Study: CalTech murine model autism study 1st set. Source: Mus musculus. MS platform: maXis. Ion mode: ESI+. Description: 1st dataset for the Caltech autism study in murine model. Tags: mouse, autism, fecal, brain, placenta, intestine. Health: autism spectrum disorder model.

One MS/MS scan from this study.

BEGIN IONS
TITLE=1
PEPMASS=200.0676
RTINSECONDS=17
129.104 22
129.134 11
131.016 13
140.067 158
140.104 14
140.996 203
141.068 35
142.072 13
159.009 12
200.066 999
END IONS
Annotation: Ion formula probably C7H15KNO3+. Another ion of the same compound would help confirm this.
